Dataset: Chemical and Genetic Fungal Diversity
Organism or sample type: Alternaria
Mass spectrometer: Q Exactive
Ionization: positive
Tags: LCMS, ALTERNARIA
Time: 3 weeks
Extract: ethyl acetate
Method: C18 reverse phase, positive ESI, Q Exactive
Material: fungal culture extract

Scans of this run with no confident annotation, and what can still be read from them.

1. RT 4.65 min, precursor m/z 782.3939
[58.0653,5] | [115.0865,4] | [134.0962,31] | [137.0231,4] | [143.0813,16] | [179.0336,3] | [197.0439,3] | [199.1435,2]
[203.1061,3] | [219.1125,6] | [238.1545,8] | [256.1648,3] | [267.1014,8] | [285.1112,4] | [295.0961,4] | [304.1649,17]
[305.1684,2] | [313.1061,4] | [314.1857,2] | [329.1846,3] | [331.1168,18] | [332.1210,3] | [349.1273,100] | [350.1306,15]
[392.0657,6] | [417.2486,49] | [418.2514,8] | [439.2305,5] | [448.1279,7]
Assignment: Small ions: 143.0813 C6H11N2O2+, 134.0962 C9H12N+, 58.0653 C3H8N+.

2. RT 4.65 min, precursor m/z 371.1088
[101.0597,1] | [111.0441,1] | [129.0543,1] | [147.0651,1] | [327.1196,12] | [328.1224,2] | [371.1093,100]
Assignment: Likely formula C18H20O7 ([M+Na]+, ion C18H20NaO7+). A better scan would help confirm this. (p = 0.90).
Assigned peaks: 101.0597: C5H9O2+; 111.0441: C6H7O2+; 129.0543: C6H9O3+; 147.0651: C6H11O4+; 327.1196: C17H20NaO5+ (CO2 lost); 371.1093: precursor

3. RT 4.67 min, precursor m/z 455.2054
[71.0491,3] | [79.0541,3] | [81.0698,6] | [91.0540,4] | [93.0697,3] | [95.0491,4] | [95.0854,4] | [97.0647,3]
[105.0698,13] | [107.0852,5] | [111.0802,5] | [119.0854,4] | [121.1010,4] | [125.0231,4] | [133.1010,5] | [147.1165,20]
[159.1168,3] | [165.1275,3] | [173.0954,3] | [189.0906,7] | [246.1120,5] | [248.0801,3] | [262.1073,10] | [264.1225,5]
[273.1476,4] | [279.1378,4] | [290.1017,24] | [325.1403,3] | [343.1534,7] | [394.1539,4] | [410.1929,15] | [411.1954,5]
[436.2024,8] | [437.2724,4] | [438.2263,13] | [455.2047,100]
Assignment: Small ions: 173.0954 C12H13O+, 165.1275 C11H17O+, 159.1168 C12H15+, 147.1165 C11H15+, 133.1010 C10H13+, 125.0231 C6H5O3+, 121.1010 C9H13+, 119.0854 C9H11+, 111.0802 C7H11O+, 107.0852 C8H11+, 105.0698 C8H9+, 97.0647 C6H9O+, 95.0854 C7H11+, 95.0491 C6H7O+, 93.0697 C7H9+, 91.0540 C7H7+, 81.0698 C6H9+, 79.0541 C6H7+, 71.0491 C4H7O+. Possible markers: 91.0540 (benzyl or tropylium).

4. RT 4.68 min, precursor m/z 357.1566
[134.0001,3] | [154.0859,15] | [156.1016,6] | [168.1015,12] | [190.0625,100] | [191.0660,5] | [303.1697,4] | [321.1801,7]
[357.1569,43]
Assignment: Small ions: 168.1015 C9H14NO2+, 156.1016 C8H14NO2+, 154.0859 C8H12NO2+. Tentative formulas, best first: C16H26N2O5P+ (score 0.34, explains 86%).

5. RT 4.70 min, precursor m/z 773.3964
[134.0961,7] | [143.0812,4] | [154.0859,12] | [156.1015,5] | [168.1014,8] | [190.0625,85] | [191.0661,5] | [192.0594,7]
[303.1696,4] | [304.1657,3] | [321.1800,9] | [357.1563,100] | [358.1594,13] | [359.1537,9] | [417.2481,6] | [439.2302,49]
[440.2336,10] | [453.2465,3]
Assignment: Small ions: 154.0859 C8H12NO2+, 134.0961 C9H12N+.

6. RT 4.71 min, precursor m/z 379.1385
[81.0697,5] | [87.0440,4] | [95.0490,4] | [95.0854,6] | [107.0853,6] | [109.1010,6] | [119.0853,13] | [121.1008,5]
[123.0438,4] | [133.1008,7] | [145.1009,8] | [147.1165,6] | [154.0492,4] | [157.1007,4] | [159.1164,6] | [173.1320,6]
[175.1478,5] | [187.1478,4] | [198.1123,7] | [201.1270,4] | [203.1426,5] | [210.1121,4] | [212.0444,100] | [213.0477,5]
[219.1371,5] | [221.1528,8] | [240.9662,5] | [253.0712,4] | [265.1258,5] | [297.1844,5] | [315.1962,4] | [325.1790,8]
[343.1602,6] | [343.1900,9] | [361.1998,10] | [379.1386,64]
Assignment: Small ions: 173.1320 C13H17+, 159.1164 C12H15+, 147.1165 C11H15+, 145.1009 C11H13+, 133.1008 C10H13+, 119.0853 C9H11+, 109.1010 C8H13+, 107.0853 C8H11+, 95.0854 C7H11+.

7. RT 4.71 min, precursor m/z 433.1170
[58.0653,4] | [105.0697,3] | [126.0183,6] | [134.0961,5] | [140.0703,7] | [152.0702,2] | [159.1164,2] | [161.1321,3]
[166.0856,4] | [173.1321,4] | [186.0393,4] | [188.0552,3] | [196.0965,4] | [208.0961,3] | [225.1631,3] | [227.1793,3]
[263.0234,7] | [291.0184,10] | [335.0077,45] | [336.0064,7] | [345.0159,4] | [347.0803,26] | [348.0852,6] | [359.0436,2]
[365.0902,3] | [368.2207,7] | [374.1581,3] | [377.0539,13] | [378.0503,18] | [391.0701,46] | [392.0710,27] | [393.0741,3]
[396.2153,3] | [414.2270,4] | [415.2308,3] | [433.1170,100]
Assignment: Losses from the precursor: C3H6 to 391.0701, C4H8 to 377.0539. Small ions: 173.1321 C13H17+, 161.1321 C12H17+, 159.1164 C12H15+, 152.0702 C8H10NO2+, 140.0703 C7H10NO2+, 134.0961 C9H12N+, 126.0183 C5H4NO3+, 105.0697 C8H9+, 58.0653 C3H8N+.

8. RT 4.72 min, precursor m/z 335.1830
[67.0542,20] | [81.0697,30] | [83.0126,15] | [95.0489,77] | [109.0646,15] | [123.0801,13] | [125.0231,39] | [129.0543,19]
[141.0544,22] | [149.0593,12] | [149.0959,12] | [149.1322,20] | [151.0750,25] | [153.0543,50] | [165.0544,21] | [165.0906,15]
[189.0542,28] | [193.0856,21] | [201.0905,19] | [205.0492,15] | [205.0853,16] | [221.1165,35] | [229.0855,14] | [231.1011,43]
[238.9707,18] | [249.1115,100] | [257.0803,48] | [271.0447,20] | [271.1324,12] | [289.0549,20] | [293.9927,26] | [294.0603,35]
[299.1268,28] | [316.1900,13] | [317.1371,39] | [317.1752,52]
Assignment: Best ion formula, uncertain: C19H27O5+. A better scan would help confirm this. (p = 0.71).
Assigned peaks: 67.0542: C5H7+; 81.0697: C6H9+; 83.0126: C4H3O2+; 95.0489: C6H7O+; 109.0646: C7H9O+; 123.0801: C8H11O+; 125.0231: C6H5O3+; 129.0543: C6H9O3+; 141.0544: C7H9O3+; 149.0593: C9H9O2+; 149.0959: C10H13O+; 149.1322: C11H17+; 151.0750: C9H11O2+; 153.0543: C8H9O3+; 165.0544: C9H9O3+; 165.0906: C10H13O2+; 189.0542: C11H9O3+; 193.0856: C11H13O3+; 201.0905: C13H13O2+; 205.0492: C11H9O4+; 205.0853: C12H13O3+; 221.1165: C13H17O3+; 231.1011: C14H15O3+; 249.1115: C14H17O4+ (C5H10O lost); 271.1324: C17H19O3+ (C2H8O2 lost)

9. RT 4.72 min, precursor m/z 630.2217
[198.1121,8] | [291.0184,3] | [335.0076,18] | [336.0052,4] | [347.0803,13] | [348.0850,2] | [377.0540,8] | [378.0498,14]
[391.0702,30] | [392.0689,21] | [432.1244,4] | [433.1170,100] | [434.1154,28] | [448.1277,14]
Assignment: Tentative formulas, best first: C37H32N3O7+ (score 0.14, explains 92%).

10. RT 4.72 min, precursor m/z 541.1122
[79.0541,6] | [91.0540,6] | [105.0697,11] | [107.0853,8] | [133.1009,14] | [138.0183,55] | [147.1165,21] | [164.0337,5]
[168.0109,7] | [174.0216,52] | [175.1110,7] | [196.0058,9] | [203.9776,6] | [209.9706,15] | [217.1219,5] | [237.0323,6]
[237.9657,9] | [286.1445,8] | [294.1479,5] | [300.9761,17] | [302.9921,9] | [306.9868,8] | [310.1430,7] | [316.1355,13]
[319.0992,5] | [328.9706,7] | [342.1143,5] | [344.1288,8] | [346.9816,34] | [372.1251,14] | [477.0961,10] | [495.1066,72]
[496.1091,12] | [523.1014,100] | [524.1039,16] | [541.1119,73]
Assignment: Losses from the precursor: H2O to 523.1014, CH2O2 to 495.1066, CH2O2 + H2O to 477.0961. Small ions: 147.1165 C11H15+, 133.1009 C10H13+, 107.0853 C8H11+, 105.0697 C8H9+, 91.0540 C7H7+, 79.0541 C6H7+.

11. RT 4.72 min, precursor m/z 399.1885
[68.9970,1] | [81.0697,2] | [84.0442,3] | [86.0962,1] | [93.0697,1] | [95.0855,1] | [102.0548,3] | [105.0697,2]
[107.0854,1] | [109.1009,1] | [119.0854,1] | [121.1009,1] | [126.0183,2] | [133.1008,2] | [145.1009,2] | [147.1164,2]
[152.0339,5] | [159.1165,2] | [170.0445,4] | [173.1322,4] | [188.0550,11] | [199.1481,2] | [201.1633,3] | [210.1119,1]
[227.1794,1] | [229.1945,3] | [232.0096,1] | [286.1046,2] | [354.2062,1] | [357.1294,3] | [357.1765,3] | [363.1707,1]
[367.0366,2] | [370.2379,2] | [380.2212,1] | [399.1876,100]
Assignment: Small ions: 173.1322 C13H17+, 170.0445 C7H8NO4+, 159.1165 C12H15+, 147.1164 C11H15+, 145.1009 C11H13+, 133.1008 C10H13+, 126.0183 C5H4NO3+, 121.1009 C9H13+, 119.0854 C9H11+, 109.1009 C8H13+, 107.0854 C8H11+, 105.0697 C8H9+, 102.0548 C4H8NO2+, 95.0855 C7H11+, 93.0697 C7H9+, 86.0962 C5H12N+, 84.0442 C4H6NO+, 81.0697 C6H9+. Possible markers: 84.0442 (glutamate or glutamine fragment).

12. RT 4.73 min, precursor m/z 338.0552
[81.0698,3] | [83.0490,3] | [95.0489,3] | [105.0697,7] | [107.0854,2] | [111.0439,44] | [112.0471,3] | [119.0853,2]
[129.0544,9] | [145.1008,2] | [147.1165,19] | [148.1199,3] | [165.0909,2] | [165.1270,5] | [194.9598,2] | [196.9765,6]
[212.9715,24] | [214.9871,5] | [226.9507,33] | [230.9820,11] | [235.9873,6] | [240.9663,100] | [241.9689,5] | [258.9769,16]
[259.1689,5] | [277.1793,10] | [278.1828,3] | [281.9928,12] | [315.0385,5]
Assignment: Likely inorganic or metal-containing ion. A better scan would help confirm this. (p = 0.78)

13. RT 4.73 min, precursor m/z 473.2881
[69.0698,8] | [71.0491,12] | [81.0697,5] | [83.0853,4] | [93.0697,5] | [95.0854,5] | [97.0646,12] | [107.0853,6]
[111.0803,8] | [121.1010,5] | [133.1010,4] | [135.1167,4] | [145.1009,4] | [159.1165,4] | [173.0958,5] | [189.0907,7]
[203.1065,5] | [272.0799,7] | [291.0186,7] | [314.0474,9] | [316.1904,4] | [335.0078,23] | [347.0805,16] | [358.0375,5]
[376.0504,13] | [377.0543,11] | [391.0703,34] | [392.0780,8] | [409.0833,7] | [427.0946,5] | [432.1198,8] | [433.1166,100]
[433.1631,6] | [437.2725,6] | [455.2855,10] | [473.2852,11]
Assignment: Best ion formula, uncertain: C28H41O6+. A better scan would help confirm this. Much of the strong signal is not assigned to this ion.

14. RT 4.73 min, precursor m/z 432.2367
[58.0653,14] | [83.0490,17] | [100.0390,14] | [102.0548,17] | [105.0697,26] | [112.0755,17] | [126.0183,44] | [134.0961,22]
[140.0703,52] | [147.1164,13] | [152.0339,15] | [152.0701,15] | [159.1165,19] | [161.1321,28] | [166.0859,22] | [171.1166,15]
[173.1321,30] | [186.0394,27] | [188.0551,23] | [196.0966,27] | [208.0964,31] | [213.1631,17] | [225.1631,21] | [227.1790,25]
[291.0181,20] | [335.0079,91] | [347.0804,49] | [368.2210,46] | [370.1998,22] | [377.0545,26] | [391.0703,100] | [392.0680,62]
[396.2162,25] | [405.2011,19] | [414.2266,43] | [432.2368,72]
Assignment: Best ion formula, uncertain: C24H34NO6+. A better scan would help confirm this. (p = 0.71).
Assigned peaks: 58.0653: C3H8N+; 83.0490: C5H7O+; 100.0390: C4H6NO2+; 102.0548: C4H8NO2+; 105.0697: C8H9+; 112.0755: C6H10NO+; 126.0183: C5H4NO3+; 134.0961: C9H12N+; 140.0703: C7H10NO2+; 147.1164: C11H15+; 152.0339: C7H6NO3+; 152.0701: C8H10NO2+; 159.1165: C12H15+; 161.1321: C12H17+; 166.0859: C9H12NO2+; 171.1166: C13H15+; 173.1321: C13H17+; 186.0394: C7H8NO5+; 188.0551: C7H10NO5+; 196.0966: C10H14NO3+; 208.0964: C11H14NO3+; 213.1631: C16H21+; 225.1631: C17H21+; 227.1790: C17H23+; 368.2210: C23H30NO3+ (CH2O2 + H2O lost); 370.1998: C22H28NO4+ (C2H6O2 lost); 396.2162: C24H30NO4+ (2 H2O lost); 414.2266: C24H32NO5+ (H2O lost); 432.2368: precursor

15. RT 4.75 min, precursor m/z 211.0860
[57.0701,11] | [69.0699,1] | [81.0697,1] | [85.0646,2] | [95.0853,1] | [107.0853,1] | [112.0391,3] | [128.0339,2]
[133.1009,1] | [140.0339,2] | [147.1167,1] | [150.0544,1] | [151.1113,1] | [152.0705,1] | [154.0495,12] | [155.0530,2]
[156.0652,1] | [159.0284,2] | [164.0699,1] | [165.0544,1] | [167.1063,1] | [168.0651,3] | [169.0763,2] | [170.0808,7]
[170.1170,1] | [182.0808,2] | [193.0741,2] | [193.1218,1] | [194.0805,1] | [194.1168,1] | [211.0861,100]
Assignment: Best ion formula, uncertain: C13H11N2O+. This spectrum alone may not be enough to confirm it.

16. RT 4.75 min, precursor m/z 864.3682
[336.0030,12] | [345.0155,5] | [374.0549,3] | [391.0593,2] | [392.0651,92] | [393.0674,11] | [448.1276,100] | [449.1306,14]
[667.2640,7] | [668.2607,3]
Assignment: Best ion formula, uncertain: C48H54N3O12+. This ion alone may not settle the call. (p = 0.66).
Assigned peaks: 448.1276: C27H18N3O4+; 667.2640: C38H39N2O9+
